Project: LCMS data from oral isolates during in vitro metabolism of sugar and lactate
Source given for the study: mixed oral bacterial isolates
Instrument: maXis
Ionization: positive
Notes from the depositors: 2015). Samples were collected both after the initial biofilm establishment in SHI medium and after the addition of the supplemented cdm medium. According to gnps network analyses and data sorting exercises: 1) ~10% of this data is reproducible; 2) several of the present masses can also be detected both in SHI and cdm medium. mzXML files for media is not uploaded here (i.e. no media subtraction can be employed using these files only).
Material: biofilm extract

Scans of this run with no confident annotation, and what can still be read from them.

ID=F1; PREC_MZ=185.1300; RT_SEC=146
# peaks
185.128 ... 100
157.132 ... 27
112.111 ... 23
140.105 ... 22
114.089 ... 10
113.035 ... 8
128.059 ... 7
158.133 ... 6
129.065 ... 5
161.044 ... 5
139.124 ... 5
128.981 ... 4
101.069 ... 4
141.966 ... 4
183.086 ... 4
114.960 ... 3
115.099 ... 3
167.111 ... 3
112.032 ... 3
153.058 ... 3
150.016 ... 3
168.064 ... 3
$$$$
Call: C9H17N2O2+; most likely C9H16N2O2 as [M+H]+. No structure assigned. (p = 0.71).
Ranked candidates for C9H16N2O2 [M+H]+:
- 3-methyl-6-(2-methylpropyl)piperazine-2,5-dione, CC(C)CC1NC(=O)C(C)NC1=O, p=0.18
- 3-[(2S)-Butan-2-yl]-6-methylpiperazine-2,5-dione, CCC(C)C1NC(=O)C(C)NC1=O, p=0.09
- other, p=0.73
Assigned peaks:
- 101.069 = C4H9N2O+ loss of C5H8O
- 112.111 = C7H14N+ loss of C2H3NO2
- 113.035 = C4H5N2O2+ loss of C5H12
- 114.089 = C6H12NO+ loss of C3H5NO
- 129.065 = C5H9N2O2+ loss of C4H8
- 139.124 = C8H15N2+ loss of CH2O2
- 140.105 = C8H14NO+ loss of CH3NO
- 157.132 = C8H17N2O+ loss of CO
- 185.128 = C9H17N2O2+ (precursor)

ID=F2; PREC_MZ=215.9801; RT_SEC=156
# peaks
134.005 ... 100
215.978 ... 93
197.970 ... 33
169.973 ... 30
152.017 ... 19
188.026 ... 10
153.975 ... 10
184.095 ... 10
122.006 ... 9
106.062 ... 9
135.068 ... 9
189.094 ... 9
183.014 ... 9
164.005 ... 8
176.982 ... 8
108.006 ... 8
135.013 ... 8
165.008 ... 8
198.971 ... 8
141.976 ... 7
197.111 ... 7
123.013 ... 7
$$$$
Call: [M+H]+ of C7H5NO3S2; a weak lead is 2-Benzothiazolesulfonic acid, O=S(=O)(O)c1nc2ccccc2s1 or something close to it. (p = 0.58).
Ranked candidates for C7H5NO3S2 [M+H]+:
- 2-Benzothiazolesulfonic acid, O=S(=O)(O)c1nc2ccccc2s1, p=0.43
- other, p=0.57
Assigned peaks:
- 122.006 = C6H4NS+ loss of CH2O3S
- 134.005 = C7H4NS+ loss of H2O3S
- 141.976 = C5H4NS2+ loss of C2H2O3
- 152.017 = C7H6NOS+ loss of O2S
- 169.973 = C6H4NOS2+ loss of CH2O2
- 215.978 = C7H6NO3S2+ (precursor)

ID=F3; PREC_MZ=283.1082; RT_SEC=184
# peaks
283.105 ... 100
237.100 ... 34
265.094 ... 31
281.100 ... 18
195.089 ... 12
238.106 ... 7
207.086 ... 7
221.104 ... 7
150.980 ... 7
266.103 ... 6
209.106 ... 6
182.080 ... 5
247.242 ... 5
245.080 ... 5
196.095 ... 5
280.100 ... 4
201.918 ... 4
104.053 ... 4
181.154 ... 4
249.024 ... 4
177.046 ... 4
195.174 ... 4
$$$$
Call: Tentative composition C16H15N2O3+.

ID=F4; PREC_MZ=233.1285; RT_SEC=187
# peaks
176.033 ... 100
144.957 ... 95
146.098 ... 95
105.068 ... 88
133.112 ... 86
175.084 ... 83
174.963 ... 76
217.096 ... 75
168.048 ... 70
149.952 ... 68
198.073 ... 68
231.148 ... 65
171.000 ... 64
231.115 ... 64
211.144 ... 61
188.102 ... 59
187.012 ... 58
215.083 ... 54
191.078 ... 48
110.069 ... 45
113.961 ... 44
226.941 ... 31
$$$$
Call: Tentative composition C11H18N2NaO2+. Another ion of the same compound would help confirm this.

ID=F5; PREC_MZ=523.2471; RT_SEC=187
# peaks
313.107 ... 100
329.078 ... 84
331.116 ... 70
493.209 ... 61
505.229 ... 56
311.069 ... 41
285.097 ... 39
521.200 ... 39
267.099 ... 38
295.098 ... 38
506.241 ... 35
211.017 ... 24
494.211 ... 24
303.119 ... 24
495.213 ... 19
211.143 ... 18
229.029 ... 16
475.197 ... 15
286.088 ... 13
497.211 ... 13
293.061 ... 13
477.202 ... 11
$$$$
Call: Losses from the precursor: H2O to 505.229, C2H4 to 495.213, C2H6O to 477.202.

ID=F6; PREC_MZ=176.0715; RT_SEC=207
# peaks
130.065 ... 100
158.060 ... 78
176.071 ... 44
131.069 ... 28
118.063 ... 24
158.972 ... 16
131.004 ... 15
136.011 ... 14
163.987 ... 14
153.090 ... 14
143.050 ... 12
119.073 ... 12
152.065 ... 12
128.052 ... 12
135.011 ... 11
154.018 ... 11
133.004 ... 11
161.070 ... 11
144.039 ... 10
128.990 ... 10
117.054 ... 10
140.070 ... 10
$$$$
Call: C10H10NO2+; most likely C10H9NO2 as [M+H]+. No structure assigned.

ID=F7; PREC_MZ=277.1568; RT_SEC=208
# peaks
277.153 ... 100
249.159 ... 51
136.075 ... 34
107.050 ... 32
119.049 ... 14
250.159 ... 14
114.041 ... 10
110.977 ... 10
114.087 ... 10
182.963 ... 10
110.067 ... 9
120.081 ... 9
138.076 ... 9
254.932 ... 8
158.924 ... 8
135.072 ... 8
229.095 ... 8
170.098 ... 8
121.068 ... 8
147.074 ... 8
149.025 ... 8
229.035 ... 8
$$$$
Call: Ion formula C15H21N2O3+; adduct and structure open. A better scan would help confirm this.

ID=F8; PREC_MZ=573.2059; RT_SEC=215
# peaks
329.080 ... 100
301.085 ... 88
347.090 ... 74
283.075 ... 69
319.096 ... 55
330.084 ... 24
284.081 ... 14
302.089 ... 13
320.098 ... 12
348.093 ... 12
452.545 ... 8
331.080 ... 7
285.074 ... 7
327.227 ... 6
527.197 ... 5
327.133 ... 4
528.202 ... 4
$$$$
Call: Formula candidates: C35H29N2O6+ (94% of fragment height).

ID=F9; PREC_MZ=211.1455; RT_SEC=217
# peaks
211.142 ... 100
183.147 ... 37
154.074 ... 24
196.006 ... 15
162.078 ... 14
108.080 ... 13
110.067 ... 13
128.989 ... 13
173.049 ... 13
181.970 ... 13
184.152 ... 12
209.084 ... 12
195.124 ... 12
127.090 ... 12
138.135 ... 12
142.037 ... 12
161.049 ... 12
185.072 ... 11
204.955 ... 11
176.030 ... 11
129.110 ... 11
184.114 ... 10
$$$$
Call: Tentative composition C11H19N2O2+.

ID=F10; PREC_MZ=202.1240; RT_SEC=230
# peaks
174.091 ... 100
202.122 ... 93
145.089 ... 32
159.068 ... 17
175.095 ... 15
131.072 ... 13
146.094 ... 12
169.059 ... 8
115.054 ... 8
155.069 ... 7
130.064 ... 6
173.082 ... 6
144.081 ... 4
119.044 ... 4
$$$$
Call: Tentatively 6-ethoxy-2,4-dimethylquinoline, CCOc1ccc2nc(C)cc(C)c2c1 (C13H15NO, [M+H]+). (p = 0.63).
Ranked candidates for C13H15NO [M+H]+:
- 6-ethoxy-2,4-dimethylquinoline, CCOc1ccc2nc(C)cc(C)c2c1, p=0.63
- other, p=0.37
Assigned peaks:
- 115.054 = C9H7+ loss of C4H9NO
- 130.064 = C9H8N+ loss of C4H8O
- 144.081 = C10H10N+ loss of C3H6O
- 174.091 = C11H12NO+ loss of C2H4
- 202.122 = C13H16NO+ (precursor)

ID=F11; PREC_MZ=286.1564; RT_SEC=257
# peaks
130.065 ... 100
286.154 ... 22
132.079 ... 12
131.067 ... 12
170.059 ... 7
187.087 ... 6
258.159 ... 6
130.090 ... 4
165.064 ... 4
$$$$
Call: C16H20N3O2+; most likely C16H19N3O2 as [M+H]+. No structure assigned. (p = 0.82).
Assigned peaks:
- 130.065 = C9H8N+ loss of C7H12N2O2
- 132.079 = C9H10N+ loss of C7H10N2O2
- 165.064 = C8H9N2O2+ loss of C8H11N
- 170.059 = C11H8NO+ loss of C5H12N2O
- 187.087 = C11H11N2O+ loss of C5H9NO
- 258.159 = C15H20N3O+ loss of CO
- 286.154 = C16H20N3O2+ (precursor)

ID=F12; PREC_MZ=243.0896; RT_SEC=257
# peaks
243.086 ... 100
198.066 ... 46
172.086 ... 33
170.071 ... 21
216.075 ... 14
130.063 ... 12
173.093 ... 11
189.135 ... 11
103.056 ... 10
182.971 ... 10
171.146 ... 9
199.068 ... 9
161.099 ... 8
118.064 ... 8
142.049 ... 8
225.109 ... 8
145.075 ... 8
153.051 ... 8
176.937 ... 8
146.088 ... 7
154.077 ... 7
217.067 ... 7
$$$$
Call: Tentatively lumichrome, Cc1cc2nc3[nH]c(=O)[nH]c(=O)c3nc2cc1C (C12H10N4O2, [M+H]+). Class: Pteridines and derivatives. (p = 0.61).
Ranked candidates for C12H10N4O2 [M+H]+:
- lumichrome, Cc1cc2nc3[nH]c(=O)[nH]c(=O)c3nc2cc1C, p=0.61
- other, p=0.39
Assigned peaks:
- 118.064 = C8H8N+ loss of C4H3N3O2
- 130.063 = C9H8N+ loss of C3H3N3O2
- 145.075 = C9H9N2+ loss of C3H2N2O2
- 170.071 = C10H8N3+ loss of C2H3NO2
- 172.086 = C10H10N3+ loss of C2HNO2
- 198.066 = C11H8N3O+ loss of CH3NO
- 216.075 = C11H10N3O2+ loss of HCN
- 243.086 = C12H11N4O2+ (precursor)

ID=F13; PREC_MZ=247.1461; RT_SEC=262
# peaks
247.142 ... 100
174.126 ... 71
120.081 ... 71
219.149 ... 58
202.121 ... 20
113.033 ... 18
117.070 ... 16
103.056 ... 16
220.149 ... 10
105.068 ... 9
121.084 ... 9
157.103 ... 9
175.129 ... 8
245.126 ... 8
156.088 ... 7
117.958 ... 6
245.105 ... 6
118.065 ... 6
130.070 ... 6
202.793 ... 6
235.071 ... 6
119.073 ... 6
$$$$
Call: Tentative composition C14H19N2O2+. (p = 0.84).
Assigned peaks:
- 105.068 = C8H9+ loss of C6H10N2O2
- 113.033 = C4H5N2O2+ loss of C10H14
- 117.070 = C9H9+ loss of C5H10N2O2
- 118.065 = C8H8N+ loss of C6H11NO2
- 120.081 = C8H10N+ loss of C6H9NO2
- 174.126 = C12H16N+ loss of C2H3NO2
- 202.121 = C13H16NO+ loss of CH3NO
- 219.149 = C13H19N2O+ loss of CO
- 247.142 = C14H19N2O2+ (precursor)

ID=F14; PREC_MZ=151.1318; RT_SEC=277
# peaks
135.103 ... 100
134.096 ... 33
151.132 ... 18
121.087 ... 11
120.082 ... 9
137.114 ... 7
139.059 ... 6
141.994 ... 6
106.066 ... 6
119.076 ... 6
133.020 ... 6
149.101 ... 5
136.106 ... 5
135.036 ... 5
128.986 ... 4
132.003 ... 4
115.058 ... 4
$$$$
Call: Tentative composition C10H16N+. What was isolated is the M+1 isotope of that ion. (p = 0.88)

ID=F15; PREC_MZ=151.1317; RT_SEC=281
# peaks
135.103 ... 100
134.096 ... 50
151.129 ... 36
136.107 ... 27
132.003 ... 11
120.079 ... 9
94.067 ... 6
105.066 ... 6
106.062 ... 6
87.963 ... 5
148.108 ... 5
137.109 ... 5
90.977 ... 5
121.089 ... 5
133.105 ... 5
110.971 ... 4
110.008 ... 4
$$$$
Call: Tentative composition C10H16N+. What was isolated is the M+1 isotope of that ion. (p = 0.90)

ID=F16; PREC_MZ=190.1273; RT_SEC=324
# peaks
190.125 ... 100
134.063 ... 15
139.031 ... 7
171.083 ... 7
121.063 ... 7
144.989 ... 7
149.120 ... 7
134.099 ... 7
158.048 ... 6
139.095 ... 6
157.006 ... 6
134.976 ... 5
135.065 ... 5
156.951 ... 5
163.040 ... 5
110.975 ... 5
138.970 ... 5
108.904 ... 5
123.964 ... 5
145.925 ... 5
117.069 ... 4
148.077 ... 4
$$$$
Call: Tentative composition C9H20NOS+. A better scan would help confirm this.

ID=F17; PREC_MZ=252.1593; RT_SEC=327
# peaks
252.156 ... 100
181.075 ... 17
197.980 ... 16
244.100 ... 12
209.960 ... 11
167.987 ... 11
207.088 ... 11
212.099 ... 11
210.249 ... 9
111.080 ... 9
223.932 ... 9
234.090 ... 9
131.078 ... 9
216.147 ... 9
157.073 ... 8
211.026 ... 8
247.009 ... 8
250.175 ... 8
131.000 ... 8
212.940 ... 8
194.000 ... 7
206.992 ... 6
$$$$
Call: Ion formula C12H23NNaO3+; adduct and structure open. Another ion of the same compound would help confirm this.

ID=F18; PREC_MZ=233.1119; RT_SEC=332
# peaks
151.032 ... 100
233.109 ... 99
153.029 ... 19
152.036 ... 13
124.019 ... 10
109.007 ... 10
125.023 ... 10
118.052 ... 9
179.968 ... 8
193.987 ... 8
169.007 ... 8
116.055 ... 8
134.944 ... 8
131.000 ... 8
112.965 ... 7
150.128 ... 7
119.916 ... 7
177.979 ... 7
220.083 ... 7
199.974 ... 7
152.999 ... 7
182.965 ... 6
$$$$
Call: [M+H]+ of C13H16N2S; a weak lead is N-Cyclohexyl-1,3-benzothiazol-2-amine, c1ccc2sc(NC3CCCCC3)nc2c1 or something close to it. Class: Benzothiazoles. (p = 0.58).
Ranked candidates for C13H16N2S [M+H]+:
- N-Cyclohexyl-1,3-benzothiazol-2-amine, c1ccc2sc(NC3CCCCC3)nc2c1, p=0.43
- other, p=0.57
Assigned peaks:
- 151.032 = C7H7N2S+ loss of C6H10
- 233.109 = C13H17N2S+ (precursor)

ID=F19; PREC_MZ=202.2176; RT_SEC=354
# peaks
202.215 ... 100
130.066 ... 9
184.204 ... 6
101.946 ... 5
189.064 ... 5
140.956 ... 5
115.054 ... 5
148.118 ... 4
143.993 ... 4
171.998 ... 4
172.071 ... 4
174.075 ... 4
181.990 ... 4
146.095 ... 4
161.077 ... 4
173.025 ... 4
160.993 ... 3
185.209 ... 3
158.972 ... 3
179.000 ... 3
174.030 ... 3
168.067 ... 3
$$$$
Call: Tentative composition C12H28NO+. A better scan would help confirm this.

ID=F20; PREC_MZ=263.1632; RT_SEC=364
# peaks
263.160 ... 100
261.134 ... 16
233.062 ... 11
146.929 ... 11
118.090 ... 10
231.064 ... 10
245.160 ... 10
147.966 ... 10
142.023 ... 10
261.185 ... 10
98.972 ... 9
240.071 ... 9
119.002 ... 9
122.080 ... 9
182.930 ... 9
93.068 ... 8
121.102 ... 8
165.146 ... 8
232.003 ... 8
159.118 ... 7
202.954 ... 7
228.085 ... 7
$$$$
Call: By mass alone: 121.102 C9H13+.

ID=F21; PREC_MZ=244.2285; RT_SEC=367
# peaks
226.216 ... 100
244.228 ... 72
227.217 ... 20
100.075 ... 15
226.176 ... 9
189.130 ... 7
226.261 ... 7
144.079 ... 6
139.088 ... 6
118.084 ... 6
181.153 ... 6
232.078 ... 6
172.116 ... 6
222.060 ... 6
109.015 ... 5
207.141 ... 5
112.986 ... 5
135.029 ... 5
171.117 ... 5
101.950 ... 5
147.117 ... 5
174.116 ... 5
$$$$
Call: C14H30NO2+; most likely C14H29NO2 as [M+H]+. No structure assigned. (p = 0.85).
Ranked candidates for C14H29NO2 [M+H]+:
- CCCCCCC(O)CCCN1CCOCC1 (in silico), p=0.10
- other, p=0.90
Assigned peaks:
- 100.075 = C5H10NO+ loss of C9H20O
- 226.216 = C14H28NO+ loss of H2O
- 244.228 = C14H30NO2+ (precursor)

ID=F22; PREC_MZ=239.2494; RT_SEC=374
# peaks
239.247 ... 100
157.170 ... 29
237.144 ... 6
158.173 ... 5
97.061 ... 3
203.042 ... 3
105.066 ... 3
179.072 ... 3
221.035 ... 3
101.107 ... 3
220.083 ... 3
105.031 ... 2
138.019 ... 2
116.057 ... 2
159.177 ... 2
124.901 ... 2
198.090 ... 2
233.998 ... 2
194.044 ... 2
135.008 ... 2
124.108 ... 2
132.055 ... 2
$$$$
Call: C15H31N2+; most likely C15H30N2 as [M+H]+. No structure assigned. A better scan would help confirm this. (p = 0.81).
Ranked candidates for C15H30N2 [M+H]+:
- CCCCN(C=NC1CCCCC1)CCCC (in silico), p=0.16
- other, p=0.84
Assigned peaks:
- 101.107 = C5H13N2+ loss of C10H18
- 157.170 = C9H21N2+ loss of C6H10
- 239.247 = C15H31N2+ (precursor)
